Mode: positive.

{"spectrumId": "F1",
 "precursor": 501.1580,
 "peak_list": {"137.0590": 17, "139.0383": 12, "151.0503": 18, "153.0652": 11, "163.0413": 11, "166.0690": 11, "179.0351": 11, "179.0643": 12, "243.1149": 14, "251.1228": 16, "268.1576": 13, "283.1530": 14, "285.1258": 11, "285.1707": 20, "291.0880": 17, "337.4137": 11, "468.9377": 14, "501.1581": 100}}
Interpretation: Tentative composition C20H30NaO13+. A better scan would help confirm this. Elutes at 2.6 min.

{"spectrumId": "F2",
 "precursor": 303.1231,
 "peak_list": {"94.0420": [21, "C6H6O+•"], "102.1206": 11, "105.0306": 11, "108.0558": 12, "119.0503": 14, "122.0354": [80, "C7H6O2+•"], "137.0590": [100, "C8H9O2+"], "138.0641": 12, "151.0708": 9, "153.0699": [22, "C12H9+"], "169.0636": 9, "170.0685": 12, "181.0667": 20, "197.0649": 12, "198.0651": 11, "213.0889": 13, "241.0877": 12, "245.0866": 9}}
Interpretation: Ion C17H19O5+, likely [M+H]+ of C17H18O5; structure open. Confidence 0.81. Elutes at 2.6 min.
Possible structures for C17H18O5 [M+H]+ (probability): COc1ccc(CCC(=O)c2c(O)cc(C)cc2O)cc1O: 8%; Griffithane D, COC1=CC(=O)C(CCCc2ccc(O)c(OC)c2)=CC1=O: 6%; other: 86%

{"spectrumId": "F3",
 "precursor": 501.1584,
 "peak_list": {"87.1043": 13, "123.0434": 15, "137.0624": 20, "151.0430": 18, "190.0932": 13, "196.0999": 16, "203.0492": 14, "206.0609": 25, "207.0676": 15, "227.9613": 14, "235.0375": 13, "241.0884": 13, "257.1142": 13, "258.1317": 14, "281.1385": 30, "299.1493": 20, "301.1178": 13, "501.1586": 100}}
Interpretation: Tentative composition C20H30NaO13+. A better scan would help confirm this. Elutes at 2.6 min.

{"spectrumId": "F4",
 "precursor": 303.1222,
 "peak_list": {"94.0423": [23, "C6H6O+•"], "107.0470": 11, "121.0734": 8, "122.0358": [69, "C7H6O2+•"], "137.0598": [100, "C8H9O2+"], "138.0610": 14, "141.0690": [16, "C11H9+"], "143.0553": 8, "152.0611": [23, "C12H8+•"], "153.0698": [24, "C12H9+"], "165.0713": 10, "167.0859": [8, "C13H11+"], "169.0678": 15, "170.0709": 11, "181.0598": 17, "183.0805": [12, "C13H11O+"], "198.0708": 10, "213.0903": [12, "C14H13O2+"]}}
Interpretation: Ion C17H19O5+, likely [M+H]+ of C17H18O5; structure open. Confidence 0.82. Elutes at 2.6 min.

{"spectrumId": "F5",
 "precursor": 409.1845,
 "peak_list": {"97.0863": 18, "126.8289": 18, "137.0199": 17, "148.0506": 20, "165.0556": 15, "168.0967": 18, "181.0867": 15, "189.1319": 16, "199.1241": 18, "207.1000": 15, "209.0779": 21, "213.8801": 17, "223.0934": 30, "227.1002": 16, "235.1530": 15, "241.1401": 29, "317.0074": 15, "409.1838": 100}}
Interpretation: Tentative composition C19H30NaO8+. This ion alone may not settle the call. Elutes at 2.7 min.

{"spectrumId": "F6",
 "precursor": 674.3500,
 "peak_list": {"130.0505": [8, "C5H8NO3+"], "136.0775": 11, "143.1194": 13, "147.0759": [25, "C5H11N2O3+"], "164.0721": 8, "171.1084": 8, "227.0995": [14, "C5H15N4O6+"], "231.0909": [7, "C16H11N2+"], "233.1270": 40, "233.1673": 7, "234.1284": 7, "244.1288": 100, "245.1335": 10, "261.1194": [13, "C9H17N4O5+"], "262.1297": 7, "369.2040": 8, "504.2495": [26, "C29H34N3O5+"], "505.2424": 8}}
Interpretation: Tentative composition C32H48N7O9+. Confidence 0.60. Elutes at 2.8 min.
Possible structures for C32H47N7O9 [M+H]+ (probability): CC(N)C(=O)NC(C(=O)N1CCCC1C(=O)NC(Cc1ccc(O)cc1)C(=O)N1CCCC1C(=O)NC(CCC(N)=O)C(=O)O)C(C)C: 20%; other: 80%

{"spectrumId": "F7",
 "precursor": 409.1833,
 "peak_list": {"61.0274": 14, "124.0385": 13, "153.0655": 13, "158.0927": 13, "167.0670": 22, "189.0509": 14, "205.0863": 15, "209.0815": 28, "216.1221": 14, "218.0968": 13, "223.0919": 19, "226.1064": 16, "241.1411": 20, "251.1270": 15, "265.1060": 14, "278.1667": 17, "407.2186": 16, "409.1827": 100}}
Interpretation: Tentative composition C19H30NaO8+. This ion alone may not settle the call. Elutes at 2.8 min.

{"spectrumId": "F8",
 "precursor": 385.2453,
 "peak_list": {"95.0842": 39, "101.0602": [10, "C5H9O2+"], "105.0691": [15, "C8H9+"], "118.0838": 10, "119.0870": 15, "123.0808": [18, "C8H11O+"], "127.0847": 13, "148.0422": 10, "155.0811": [42, "C7H11N2O2+"], "159.0833": 10, "207.1389": [14, "C13H19O2+"], "215.1381": [100, "C10H19N2O3+"], "226.1591": [11, "C16H20N+"], "255.1331": [16, "C12H19N2O4+"], "272.1589": [16, "C12H22N3O4+"], "280.1257": 11, "366.1841": 11, "377.1820": 10}}
Interpretation: Tentative composition C18H33N4O5+. A better scan would help confirm this. Confidence 0.77. Elutes at 2.8 min.

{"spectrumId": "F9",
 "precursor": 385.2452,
 "peak_list": {"95.0857": [21, "C7H11+"], "108.0598": 7, "127.0866": [23, "C6H11N2O+"], "149.1005": 11, "155.0824": [24, "C7H11N2O2+"], "155.1157": 8, "165.1296": 16, "169.1295": 9, "189.1273": [9, "C13H17O+"], "207.1381": [16, "C13H19O2+"], "208.1486": 9, "215.1400": [100, "C10H19N2O3+"], "216.1385": 14, "226.1530": 9, "255.1464": 10, "272.1614": [11, "C12H22N3O4+"], "273.1647": 7, "383.2011": 7}}
Interpretation: Tentative composition C18H33N4O5+. Confidence 0.68. Elutes at 2.8 min.

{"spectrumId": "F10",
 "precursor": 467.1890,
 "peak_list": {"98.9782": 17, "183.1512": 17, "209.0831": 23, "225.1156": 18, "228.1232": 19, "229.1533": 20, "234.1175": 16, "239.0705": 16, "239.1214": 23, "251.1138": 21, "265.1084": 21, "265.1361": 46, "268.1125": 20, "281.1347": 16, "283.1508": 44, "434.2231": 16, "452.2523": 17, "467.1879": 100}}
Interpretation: Ion formula C21H32NaO10+; adduct and structure open. This ion alone may not settle the call. Some main peaks are unassigned, so the spectrum may be mixed. Elutes at 2.8 min.

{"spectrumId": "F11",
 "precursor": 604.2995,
 "peak_list": {"136.0728": 63, "169.1336": [100, "C9H17N2O+"], "181.0497": 40, "197.1288": [76, "C10H17N2O2+"], "227.1029": [86, "C10H15N2O4+"], "233.1249": [65, "C8H17N4O4+"], "234.1387": [37, "C18H18+•"], "249.1117": 51, "250.1131": [34, "C7H16N5O5+"], "261.1211": 55, "307.1542": 39, "323.1551": 39, "326.1626": 48, "343.2106": 44, "360.1933": 58, "443.1574": 39, "489.2291": 60, "604.2969": [43, "C29H42N5O9+ precursor"]}}
Interpretation: Tentative composition C29H42N5O9+. Confidence 0.58. Elutes at 2.9 min.
Possible structures for C29H41N5O9 [M+H]+ (probability): beta-casochemotide-1, CC(C)C(NC(=O)C1CCCN1C(=O)C(N)Cc1ccc(O)cc1)C(=O)NC(CCC(=O)O)C(=O)N1CCCC1C(=O)O: 24%; other: 76%

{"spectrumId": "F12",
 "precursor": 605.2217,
 "peak_list": {"125.0972": 8, "126.0621": 8, "227.1044": [8, "C13H16NaO2+"], "233.1340": 8, "249.1103": [16, "C12H18NaO4+"], "261.1181": 10, "267.0686": [10, "C7H16NaO9+"], "306.1207": [9, "C18H19NaO3+•"], "321.1421": 8, "323.1436": [12, "C24H19O+"], "360.2086": [10, "C25H28O2+•"], "365.1344": [11, "C20H22NaO5+"], "367.1935": 9, "397.1293": [9, "C13H26NaO12+"], "419.1865": 8, "429.1542": 9, "489.2322": 10, "605.2184": [100, "C28H38NaO13+ precursor"]}}
Interpretation: Tentatively Lyoniresinol 9'-glucoside, COc1cc(C2c3c(cc(OC)c(O)c3OC)CC(CO)C2COC2OC(CO)C(O)C(O)C2O)cc(OC)c1O or a related isomer (C28H38O13, [M+Na]+). A better scan would help confirm this. Confidence 0.52. Elutes at 2.9 min.
Possible structures for C28H38O13 [M+Na]+ (probability): Lyoniresinol 9'-glucoside, COc1cc(C2c3c(cc(OC)c(O)c3OC)CC(CO)C2COC2OC(CO)C(O)C(O)C2O)cc(OC)c1O: 52%; COc1cc(C2c3c(cc(OC)c(OC)c3O)CC(CO)C2COC2OC(CO)C(O)C(O)C2O)cc(OC)c1O: 3%; Lyoniresinol 9-glucoside, COc1cc(C2c3c(cc(OC)c(O)c3OC)CC(COC3OC(CO)C(O)C(O)C3O)C2CO)cc(OC)c1O: 3%; 5,5'-Dimethoxylariciresinol 4-O-glucoside, COc1cc(CC2COC(c3cc(OC)c(OC4OC(CO)C(O)C(O)C4O)c(OC)c3)C2CO)cc(OC)c1O: 3%; other: 39%

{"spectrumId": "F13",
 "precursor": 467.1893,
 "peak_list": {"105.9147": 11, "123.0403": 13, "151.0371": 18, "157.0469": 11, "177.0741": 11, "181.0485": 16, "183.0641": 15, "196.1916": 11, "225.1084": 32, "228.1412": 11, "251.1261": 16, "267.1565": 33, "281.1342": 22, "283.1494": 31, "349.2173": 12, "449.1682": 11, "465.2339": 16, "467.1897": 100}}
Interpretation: Tentative composition C21H32NaO10+. This ion alone may not settle the call. Elutes at 2.9 min.

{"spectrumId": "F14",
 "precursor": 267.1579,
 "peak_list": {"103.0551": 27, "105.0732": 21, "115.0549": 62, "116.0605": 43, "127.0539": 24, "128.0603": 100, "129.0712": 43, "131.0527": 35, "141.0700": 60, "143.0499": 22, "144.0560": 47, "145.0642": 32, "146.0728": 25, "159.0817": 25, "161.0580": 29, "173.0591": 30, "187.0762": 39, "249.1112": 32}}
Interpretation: Tentative composition C15H23O4+. A better scan would help confirm this. Some main peaks are unassigned, so the spectrum may be mixed. Elutes at 3.0 min.

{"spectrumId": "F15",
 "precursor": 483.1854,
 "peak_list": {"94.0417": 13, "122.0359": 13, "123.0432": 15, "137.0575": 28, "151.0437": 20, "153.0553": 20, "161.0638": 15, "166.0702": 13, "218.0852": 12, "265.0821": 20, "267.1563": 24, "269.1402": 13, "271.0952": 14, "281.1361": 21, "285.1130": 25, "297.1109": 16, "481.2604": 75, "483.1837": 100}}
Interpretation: Low-mass fragments fit 153.0553 C8H9O3+. Elutes at 3.0 min.

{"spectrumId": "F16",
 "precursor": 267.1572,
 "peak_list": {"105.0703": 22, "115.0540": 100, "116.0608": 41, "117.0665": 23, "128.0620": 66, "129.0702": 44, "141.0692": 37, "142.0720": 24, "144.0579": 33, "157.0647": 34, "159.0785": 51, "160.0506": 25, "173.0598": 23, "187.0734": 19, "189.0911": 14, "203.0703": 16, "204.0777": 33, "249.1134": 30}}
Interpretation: Ion C13H24NaO4+, likely [M+Na]+ of C13H24O4; structure open. Elutes at 3.0 min.

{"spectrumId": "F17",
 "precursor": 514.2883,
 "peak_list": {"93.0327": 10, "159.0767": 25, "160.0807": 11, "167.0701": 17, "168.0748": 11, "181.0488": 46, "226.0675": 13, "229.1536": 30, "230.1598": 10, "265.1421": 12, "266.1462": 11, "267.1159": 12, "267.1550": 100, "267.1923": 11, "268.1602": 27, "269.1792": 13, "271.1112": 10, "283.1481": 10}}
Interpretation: No annotation. Elutes at 3.0 min.

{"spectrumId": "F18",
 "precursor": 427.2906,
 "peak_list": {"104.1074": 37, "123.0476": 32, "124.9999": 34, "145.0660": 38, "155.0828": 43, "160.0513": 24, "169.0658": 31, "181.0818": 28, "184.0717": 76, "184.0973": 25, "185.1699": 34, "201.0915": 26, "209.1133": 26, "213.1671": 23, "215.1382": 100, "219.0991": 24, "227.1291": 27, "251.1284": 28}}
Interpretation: Low-mass fragments fit 104.1074 C5H14NO+. Commonly read as 104.1074 (choline), though other structures fit. Elutes at 3.0 min.

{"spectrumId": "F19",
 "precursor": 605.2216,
 "peak_list": {"155.0176": [6, "C3H7O7+"], "167.0714": 6, "233.1508": [8, "C13H22NaO2+"], "248.1024": [7, "C12H17NaO4+•"], "259.0638": 8, "267.1202": [5, "C12H20NaO5+"], "267.1585": [8, "C15H23O4+"], "269.1780": 5, "296.1725": 6, "307.1208": 6, "321.1342": [8, "C17H21O6+"], "335.1401": 6, "351.1817": [9, "C19H27O6+"], "365.1347": [6, "C20H22NaO5+"], "397.1293": [7, "C13H26NaO12+"], "442.1436": [6, "C18H27NaO11+•"], "603.2009": 7, "605.2192": [100, "C28H38NaO13+ precursor"]}}
Interpretation: Tentative composition C28H38NaO13+. A better scan would help confirm this. Confidence 0.82. Elutes at 3.0 min.
Possible structures for C28H38O13 [M+Na]+ (probability): Lyoniresinol 9'-glucoside, COc1cc(C2c3c(cc(OC)c(O)c3OC)CC(CO)C2COC2OC(CO)C(O)C(O)C2O)cc(OC)c1O: 23%; other: 77%

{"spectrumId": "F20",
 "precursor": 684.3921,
 "peak_list": {"151.0378": 10, "167.0736": 10, "181.0477": 15, "213.0861": [20, "C9H13N2O4+"], "215.1384": [55, "C10H19N2O3+"], "216.1410": 18, "230.1123": 86, "243.1340": 100, "244.1383": 20, "249.1098": [17, "C10H13N6O2+"], "329.1819": 14, "355.1615": 11, "355.2102": 11, "356.2159": 37, "357.2236": 15, "367.1699": 11, "427.2960": [14, "C26H39N2O3+"], "606.2018": 11}}
Interpretation: Ion C31H54N7O10+, likely [M+H]+ of C31H53N7O10; structure open. Class: Carboxylic acids and derivatives. A better scan would help confirm this. Confidence 0.87. Elutes at 3.1 min.

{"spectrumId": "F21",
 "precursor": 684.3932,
 "peak_list": {"102.0543": [7, "C4H8NO2+"], "177.0557": [4, "C10H9O3+"], "185.1647": [5, "C10H21N2O+"], "213.0881": 12, "215.1405": [31, "C13H17N3+•"], "216.1381": [5, "C14H18NO+"], "219.1017": [4, "C13H15O3+"], "230.1147": 82, "231.1165": 10, "243.1334": [100, "C11H19N2O4+"], "244.1368": 12, "249.1139": [13, "C15H13N4+"], "329.1808": 7, "339.1817": 6, "353.1928": 5, "356.2184": 35, "357.2225": 7, "427.2893": 7}}
Interpretation: Ion C31H54N7O10+, likely [M+H]+ of C31H53N7O10; structure open. Class: Carboxylic acids and derivatives. Confidence 0.90. Elutes at 3.1 min.

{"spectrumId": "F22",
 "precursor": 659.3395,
 "peak_list": {"120.0839": 6, "133.0688": 7, "171.1151": 7, "181.0505": 18, "217.1341": [29, "C13H17N2O+"], "218.0882": [7, "C6H12N5O4+"], "218.1365": 8, "245.1138": 100, "245.1692": 7, "246.1144": 16, "249.1122": 9, "268.1644": [10, "C13H22N3O3+"], "269.1749": 8, "413.2517": 6, "415.2395": 12, "430.2505": 7, "489.2332": 22, "657.3561": 11}}
Interpretation: Tentative composition C32H47N6O9+. Confidence 0.58. Elutes at 3.1 min.
Possible structures for C32H46N6O9 [M+H]+ (probability): CC(NC(=O)C(N)C(C)C)C(=O)N1CCCC1C(=O)NC(Cc1ccccc1)C(=O)N1CCCC1C(=O)NC(CCC(=O)O)C(=O)O: 29%; other: 71%

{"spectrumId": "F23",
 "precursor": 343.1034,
 "peak_list": {"97.0308": 7, "108.0203": 5, "121.0670": 4, "123.0072": 7, "125.0247": 5, "125.0573": 8, "138.0296": 19, "139.0313": 6, "140.0461": 8, "142.0273": 5, "153.0534": 12, "181.0490": [100, "C9H9O4+"], "182.0527": 14, "183.1072": 6, "191.0950": 4, "199.0540": 5, "225.1115": [5, "C12H17O4+"], "341.1931": 10}}
Interpretation: Tentative composition C15H19O9+. Confidence 0.60. Elutes at 3.2 min.

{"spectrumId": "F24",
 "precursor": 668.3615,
 "peak_list": {"177.0909": [30, "C11H13O2+"], "181.0486": [25, "C9H9O4+"], "184.1070": [22, "C8H14N3O2+"], "201.1196": 24, "212.1032": [51, "C9H14N3O3+"], "229.1549": [100, "C11H21N2O3+"], "230.1582": 25, "249.1130": 34, "307.1555": 21, "309.1537": 24, "323.1495": 32, "325.1553": [21, "C19H21N2O3+"], "325.2011": 20, "353.1902": 26, "367.2091": 26, "369.2196": 34, "383.2078": 25, "440.2511": 33}}
Interpretation: Ion C30H50N7O10+, likely [M+H]+ of C30H49N7O10; structure open. Class: Peptidomimetics. A better scan would help confirm this. Confidence 0.90. Elutes at 3.2 min.

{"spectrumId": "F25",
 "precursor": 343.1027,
 "peak_list": {"94.0421": [20, "C6H6O+•"], "103.0541": [9, "C8H7+"], "105.0329": [16, "C7H5O+"], "105.0704": [10, "C8H9+"], "115.0560": 15, "122.0372": [54, "C7H6O2+•"], "123.0077": 10, "123.0384": 17, "131.0512": 14, "137.0597": [100, "C8H9O2+"], "138.0634": 15, "140.0465": [10, "C7H8O3+•"], "145.0657": [12, "C10H9O+"], "147.0498": 8, "153.0541": [11, "C8H9O3+"], "163.0776": 16, "181.0496": [73, "C9H9O4+"], "185.1152": 14}}
Interpretation: Ion formula C15H19O9+; adduct and structure open. A better scan would help confirm this. Confidence 0.92. Elutes at 3.3 min.

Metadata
Source given for the study: Homo sapiens
Mass spectrometer: maXis
Preparation in this study: Swabs of laptop surface extracted and analysed by LC-MS/MS on a Bruker maXis instrument.
Study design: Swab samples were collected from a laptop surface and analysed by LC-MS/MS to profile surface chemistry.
Material: laptop surface swab
Setting: laptop surface
Title: laptop v3
Tags: Laptop
Repository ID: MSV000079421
